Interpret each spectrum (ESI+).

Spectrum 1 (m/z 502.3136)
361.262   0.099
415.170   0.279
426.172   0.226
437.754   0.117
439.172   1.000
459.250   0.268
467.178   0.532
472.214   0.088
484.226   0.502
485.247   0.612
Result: The ion is C29H44NO6+. A better scan would help confirm this. Some main peaks are unassigned, so the spectrum may be mixed. RT = 9.9 min

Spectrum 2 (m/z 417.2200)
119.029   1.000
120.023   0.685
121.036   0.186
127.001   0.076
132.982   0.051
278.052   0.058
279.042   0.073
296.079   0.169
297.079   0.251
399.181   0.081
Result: Best ion formula, uncertain: C23H33N2O3S+. A better scan would help confirm this. Some main peaks are unassigned, so the spectrum may be mixed. RT = 10.0 min

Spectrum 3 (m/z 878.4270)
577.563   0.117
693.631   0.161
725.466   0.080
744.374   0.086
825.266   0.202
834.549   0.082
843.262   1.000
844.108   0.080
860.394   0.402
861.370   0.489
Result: Best ion formula, uncertain: C48H64NO14+. This ion alone may not settle the call. Some main peaks are unassigned, so the spectrum may be mixed. RT = 10.0 min

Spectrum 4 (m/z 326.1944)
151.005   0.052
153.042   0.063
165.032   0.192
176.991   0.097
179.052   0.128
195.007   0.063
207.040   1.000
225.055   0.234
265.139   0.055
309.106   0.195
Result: The ion is C17H28NO5+. A better scan would help confirm this. Some main peaks are unassigned, so the spectrum may be mixed. RT = 10.1 min

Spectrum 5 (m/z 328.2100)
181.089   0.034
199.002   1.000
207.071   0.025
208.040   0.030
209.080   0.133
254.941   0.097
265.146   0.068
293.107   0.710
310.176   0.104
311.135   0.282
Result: Best ion formula, uncertain: C17H30NO5+. A better scan would help confirm this. Some main peaks are unassigned, so the spectrum may be mixed. RT = 10.2 min

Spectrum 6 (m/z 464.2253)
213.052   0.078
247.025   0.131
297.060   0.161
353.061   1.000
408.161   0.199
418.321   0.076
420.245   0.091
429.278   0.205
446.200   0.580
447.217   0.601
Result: Best ion formula, uncertain: C24H34NO8+. This ion alone may not settle the call. Some main peaks are unassigned, so the spectrum may be mixed. RT = 10.2 min

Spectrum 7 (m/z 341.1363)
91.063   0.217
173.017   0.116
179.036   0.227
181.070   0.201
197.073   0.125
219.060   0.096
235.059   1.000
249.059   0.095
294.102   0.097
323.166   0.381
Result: Best ion formula, uncertain: C20H21O5+. RT = 10.3 min

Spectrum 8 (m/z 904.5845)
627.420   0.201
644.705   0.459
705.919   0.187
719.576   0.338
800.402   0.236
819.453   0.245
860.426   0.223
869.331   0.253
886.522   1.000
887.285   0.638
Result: Best ion formula, uncertain: C47H87NO13P+. A better scan would help confirm this. Some main peaks are unassigned, so the spectrum may be mixed. RT = 10.3 min

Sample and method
Species: Homo sapiens
Acquired on: LTQ Orbitrap Velos
Study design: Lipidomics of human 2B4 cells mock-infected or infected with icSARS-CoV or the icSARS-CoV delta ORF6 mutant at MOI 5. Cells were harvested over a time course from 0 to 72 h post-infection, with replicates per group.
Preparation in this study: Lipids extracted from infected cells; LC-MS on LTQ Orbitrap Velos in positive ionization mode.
This injection: method: lipidomics, positive ionization, LTQ Orbitrap Velos; treatment: icSARS-CoV delta ORF6 mutant infection; dose: MOI 5; material: cells; time: 0 h post-infection; strain: 2B4
Title: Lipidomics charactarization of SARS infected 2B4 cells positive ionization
Tags: proteomics
MassIVE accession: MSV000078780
